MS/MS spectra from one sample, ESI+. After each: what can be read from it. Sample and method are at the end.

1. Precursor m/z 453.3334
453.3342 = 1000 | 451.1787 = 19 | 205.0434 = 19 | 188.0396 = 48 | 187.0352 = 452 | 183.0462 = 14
Tentative composition C28H46NaO3+. This ion alone may not settle the call. tR 12.8 min.

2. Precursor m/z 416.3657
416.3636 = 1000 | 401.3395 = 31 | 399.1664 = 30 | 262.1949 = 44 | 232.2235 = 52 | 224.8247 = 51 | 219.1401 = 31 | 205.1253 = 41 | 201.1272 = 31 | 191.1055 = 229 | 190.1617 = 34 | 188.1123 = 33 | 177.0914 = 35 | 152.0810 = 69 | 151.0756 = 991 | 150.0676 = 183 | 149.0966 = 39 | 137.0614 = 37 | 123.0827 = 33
By mass alone: 151.0756 C9H11O2+. Formula candidates: C24H51NO2P+, score 0.10. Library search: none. tR 13.1 min.

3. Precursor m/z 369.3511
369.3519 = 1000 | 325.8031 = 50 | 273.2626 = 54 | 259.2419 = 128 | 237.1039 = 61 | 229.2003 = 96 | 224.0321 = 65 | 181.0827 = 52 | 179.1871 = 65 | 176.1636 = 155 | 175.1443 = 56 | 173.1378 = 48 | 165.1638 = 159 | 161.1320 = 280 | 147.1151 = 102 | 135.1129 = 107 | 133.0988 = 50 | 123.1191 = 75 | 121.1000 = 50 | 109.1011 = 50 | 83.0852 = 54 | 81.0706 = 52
Composition C27H45+; not identified further. tR 13.2 min.

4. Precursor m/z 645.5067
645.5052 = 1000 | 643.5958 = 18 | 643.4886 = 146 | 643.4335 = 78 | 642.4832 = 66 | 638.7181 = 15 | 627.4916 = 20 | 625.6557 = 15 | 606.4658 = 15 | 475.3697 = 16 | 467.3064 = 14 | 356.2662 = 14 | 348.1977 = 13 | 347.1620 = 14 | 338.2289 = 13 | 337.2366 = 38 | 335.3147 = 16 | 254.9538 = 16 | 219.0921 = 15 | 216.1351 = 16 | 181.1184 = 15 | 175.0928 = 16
Tentative composition C40H69O6+. A better scan would help confirm this. tR 12.6 min.

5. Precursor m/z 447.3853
447.3834 = 1000 = C29H51O3+ precursor | 445.3614 = 67 | 430.3770 = 61 | 429.3721 = 382 = C29H49O2+ (loss of H2O) | 429.2411 = 57 | 403.3572 = 48 = C27H47O2+ (loss of C2H4O) | 307.3035 = 99 | 219.1355 = 55 | 203.1427 = 47 = C14H19O+ | 181.0883 = 98 | 177.0943 = 115 | 166.0945 = 90 | 165.0916 = 630 = C10H13O2+ | 165.0460 = 48 | 163.0749 = 168 = C10H11O2+ | 139.0730 = 127 | 135.1139 = 70 | 135.0794 = 179 = C9H11O+ | 123.0847 = 50 | 123.0480 = 76 | 121.0996 = 86 | 85.0960 = 47
Composition C29H51O3+; not identified further. A better scan would help confirm this. tR 13.2 min.
Structure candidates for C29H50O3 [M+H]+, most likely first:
  Tocopherylquinone, CC1=C(C)C(=O)C(CCC(C)(O)CCCC(C)CCCC(C)CCCC(C)C)=C(C)C1=O 29%
  Cc1c(O)c(C)c2c(c1CO)OC(C)(CCCC(C)CCCC(C)CCCC(C)C)CC2 6%
  13-hydroxy-alpha-tocopherol, Cc1c(C)c2c(c(C)c1O)CCC(C)(CCCC(C)CCCC(C)CCCC(C)CO)O2 4%
  Cc1c(C)c2c(c(C)c1O)CCC(C)(CCCC(C)CC(O)CC(C)CCCC(C)C)O2 4%
  Cc1c(C)c2c(c(C)c1O)CCC(C)(CCCC(C)CCCC(C)CCC(O)C(C)C)O2 3%
  something else 54%

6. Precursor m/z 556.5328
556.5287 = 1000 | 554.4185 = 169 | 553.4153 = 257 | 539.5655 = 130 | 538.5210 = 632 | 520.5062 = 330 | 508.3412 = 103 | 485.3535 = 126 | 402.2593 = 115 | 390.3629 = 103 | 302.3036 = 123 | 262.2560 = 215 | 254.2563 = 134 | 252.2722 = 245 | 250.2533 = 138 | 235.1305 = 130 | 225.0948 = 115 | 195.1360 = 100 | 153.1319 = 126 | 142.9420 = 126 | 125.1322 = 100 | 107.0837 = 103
Composition C34H70NO4+; not identified further. A better scan would help confirm this. tR 13.0 min.

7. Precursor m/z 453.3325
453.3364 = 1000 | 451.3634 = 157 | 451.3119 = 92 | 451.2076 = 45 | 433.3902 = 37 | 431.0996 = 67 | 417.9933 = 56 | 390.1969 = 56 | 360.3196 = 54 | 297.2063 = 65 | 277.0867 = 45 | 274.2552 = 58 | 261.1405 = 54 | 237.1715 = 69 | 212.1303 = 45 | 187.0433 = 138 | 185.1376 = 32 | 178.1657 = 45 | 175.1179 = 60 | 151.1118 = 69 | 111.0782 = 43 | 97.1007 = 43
By mass alone: 151.1118 C10H15O+, 97.1007 C7H13+. No formula scored well. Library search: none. tR 12.6 min.

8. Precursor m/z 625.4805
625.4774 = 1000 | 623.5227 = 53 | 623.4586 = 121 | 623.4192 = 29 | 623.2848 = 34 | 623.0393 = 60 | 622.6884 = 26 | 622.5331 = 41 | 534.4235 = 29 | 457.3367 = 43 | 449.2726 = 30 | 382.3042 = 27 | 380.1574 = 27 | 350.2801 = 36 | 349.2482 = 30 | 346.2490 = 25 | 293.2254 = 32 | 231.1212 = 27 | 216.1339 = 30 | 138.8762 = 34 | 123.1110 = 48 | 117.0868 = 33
Tentative composition C38H66NaO5+. This ion alone may not settle the call. tR 12.9 min.

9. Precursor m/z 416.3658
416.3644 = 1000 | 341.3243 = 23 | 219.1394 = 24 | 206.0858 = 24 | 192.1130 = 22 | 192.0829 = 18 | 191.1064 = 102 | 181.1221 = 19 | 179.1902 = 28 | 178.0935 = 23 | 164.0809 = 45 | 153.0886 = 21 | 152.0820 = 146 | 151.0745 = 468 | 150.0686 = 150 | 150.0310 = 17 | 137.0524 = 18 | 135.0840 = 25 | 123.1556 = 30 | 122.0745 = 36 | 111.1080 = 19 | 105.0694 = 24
By mass alone: 164.0809 C8H10N3O+, 105.0694 C8H9+. No formula scored well. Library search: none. tR 13.2 min.

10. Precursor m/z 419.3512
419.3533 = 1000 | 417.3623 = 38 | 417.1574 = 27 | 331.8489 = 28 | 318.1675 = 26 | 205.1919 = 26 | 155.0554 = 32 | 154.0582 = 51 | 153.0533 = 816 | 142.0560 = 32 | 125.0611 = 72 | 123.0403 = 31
Tentative composition C27H47O3+. A better scan would help confirm this. tR 12.5 min.

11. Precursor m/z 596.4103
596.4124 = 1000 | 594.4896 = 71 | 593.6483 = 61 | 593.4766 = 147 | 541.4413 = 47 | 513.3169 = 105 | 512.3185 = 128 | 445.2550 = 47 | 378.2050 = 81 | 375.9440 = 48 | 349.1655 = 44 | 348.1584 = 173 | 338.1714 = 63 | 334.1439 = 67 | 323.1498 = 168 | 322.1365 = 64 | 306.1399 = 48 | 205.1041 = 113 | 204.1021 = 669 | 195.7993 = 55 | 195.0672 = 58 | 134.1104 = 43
Formula candidates: C40H54NO3+, score 0.27. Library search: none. tR 13.2 min.

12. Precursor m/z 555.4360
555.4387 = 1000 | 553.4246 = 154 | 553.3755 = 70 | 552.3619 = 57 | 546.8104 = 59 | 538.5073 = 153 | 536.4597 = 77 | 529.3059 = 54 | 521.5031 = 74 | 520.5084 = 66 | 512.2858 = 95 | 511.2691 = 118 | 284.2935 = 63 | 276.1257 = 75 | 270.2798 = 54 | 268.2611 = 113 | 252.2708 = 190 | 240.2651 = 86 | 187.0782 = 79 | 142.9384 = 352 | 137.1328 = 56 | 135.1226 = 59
By mass alone: 137.1328 C10H17+. No formula scored well. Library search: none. tR 13.0 min.

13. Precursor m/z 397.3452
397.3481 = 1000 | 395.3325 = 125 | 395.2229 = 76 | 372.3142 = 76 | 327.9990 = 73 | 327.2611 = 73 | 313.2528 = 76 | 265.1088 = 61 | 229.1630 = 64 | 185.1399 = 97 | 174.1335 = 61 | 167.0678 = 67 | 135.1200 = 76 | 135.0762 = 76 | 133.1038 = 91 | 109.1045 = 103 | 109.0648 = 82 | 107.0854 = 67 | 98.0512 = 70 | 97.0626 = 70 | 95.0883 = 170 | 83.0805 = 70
Tentative composition C28H45O+. A better scan would help confirm this. tR 12.6 min.

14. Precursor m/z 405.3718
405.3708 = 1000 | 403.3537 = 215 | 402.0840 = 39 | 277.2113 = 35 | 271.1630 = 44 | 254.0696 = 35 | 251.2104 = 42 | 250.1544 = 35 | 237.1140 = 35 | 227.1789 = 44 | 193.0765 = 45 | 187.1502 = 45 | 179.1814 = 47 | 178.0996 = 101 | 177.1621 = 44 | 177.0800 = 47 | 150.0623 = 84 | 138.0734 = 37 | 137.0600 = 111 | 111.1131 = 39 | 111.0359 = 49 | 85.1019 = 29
By mass alone: 137.0600 C8H9O2+, 85.1019 C6H13+. No formula scored well. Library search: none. tR 12.8 min.

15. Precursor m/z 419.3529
419.3528 = 1000 = C27H47O3+ precursor | 154.0594 = 40 | 153.0545 = 792 = C8H9O3+ | 141.0532 = 62 | 125.0576 = 32
C27H47O3+; most likely C27H46O3 as [M+H]+. No structure assigned. A better scan would help confirm this. tR 12.5 min.

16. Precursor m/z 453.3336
453.3328 = 1000 = C28H46NaO3+ precursor | 451.3972 = 51 | 451.3539 = 127 | 451.2069 = 31 | 433.3451 = 55 | 425.2781 = 41 | 379.1415 = 35 | 297.1866 = 66 | 260.9763 = 41 | 242.1365 = 78 | 205.0446 = 33 | 194.0769 = 27 | 189.1562 = 45 | 188.0440 = 88 = C9H9NaO3+• | 187.0364 = 727 = C9H8NaO3+ | 175.1044 = 29 | 163.1498 = 47 | 152.1528 = 55 | 145.0987 = 47 | 145.0696 = 29
Tentative composition C28H46NaO3+. This ion alone may not settle the call. tR 12.7 min.

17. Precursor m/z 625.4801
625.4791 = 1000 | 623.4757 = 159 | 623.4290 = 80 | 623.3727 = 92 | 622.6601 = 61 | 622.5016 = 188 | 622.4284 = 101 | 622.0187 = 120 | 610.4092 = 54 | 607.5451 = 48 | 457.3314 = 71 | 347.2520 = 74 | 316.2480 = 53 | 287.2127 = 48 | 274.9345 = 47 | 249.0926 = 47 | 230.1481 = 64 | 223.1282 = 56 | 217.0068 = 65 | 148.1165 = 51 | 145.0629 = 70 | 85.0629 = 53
Composition C38H66NaO5+; not identified further. This ion alone may not settle the call. tR 12.9 min.

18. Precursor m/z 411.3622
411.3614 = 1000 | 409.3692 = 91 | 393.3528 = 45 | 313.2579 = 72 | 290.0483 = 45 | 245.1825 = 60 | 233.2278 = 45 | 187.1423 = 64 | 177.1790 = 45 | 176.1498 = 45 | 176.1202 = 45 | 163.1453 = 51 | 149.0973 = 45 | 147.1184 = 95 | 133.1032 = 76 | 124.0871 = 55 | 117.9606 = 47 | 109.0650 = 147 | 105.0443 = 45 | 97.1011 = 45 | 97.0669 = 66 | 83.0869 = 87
Tentative composition C29H47O+. tR 13.0 min.

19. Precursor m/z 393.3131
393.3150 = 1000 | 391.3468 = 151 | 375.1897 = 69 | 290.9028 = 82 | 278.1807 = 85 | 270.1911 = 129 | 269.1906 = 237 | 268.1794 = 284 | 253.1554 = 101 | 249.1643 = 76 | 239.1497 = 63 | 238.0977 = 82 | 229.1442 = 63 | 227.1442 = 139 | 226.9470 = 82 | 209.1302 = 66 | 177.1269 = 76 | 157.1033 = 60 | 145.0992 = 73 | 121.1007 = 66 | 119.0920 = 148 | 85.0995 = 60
Tentative composition C28H41O+. A better scan would help confirm this. tR 12.5 min.

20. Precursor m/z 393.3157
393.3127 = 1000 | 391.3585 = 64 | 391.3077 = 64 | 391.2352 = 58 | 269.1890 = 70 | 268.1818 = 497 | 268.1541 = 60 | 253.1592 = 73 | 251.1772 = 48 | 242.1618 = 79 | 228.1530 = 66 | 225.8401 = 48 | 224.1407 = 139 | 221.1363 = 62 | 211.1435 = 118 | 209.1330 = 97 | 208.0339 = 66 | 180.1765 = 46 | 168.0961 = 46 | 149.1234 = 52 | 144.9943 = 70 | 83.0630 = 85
Tentative composition C28H41O+. A better scan would help confirm this. tR 12.5 min.

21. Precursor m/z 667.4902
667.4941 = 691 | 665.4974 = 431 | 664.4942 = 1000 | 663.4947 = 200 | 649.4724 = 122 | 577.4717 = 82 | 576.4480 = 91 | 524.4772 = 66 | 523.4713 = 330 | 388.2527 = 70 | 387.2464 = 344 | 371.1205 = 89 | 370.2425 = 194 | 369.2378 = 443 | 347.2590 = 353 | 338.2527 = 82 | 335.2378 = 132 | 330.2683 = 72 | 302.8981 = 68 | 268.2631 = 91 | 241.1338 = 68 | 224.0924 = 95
Tentative composition C40H68NaO6+. This ion alone may not settle the call. tR 12.9 min.

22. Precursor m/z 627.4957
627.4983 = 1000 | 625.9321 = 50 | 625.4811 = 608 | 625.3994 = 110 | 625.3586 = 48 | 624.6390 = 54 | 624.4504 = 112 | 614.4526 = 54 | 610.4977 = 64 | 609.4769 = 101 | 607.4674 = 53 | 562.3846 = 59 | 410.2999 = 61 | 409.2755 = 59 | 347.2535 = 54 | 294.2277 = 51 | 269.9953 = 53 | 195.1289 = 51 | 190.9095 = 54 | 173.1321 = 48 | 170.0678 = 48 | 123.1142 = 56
Tentative composition C40H67O5+. A better scan would help confirm this. tR 12.5 min.

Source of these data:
Organism or sample type: Mus musculus
MS platform: maXis
Preparation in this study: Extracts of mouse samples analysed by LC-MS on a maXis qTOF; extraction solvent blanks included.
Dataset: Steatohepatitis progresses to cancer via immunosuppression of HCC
Keywords: HCC, NAFLD, NASH
MassIVE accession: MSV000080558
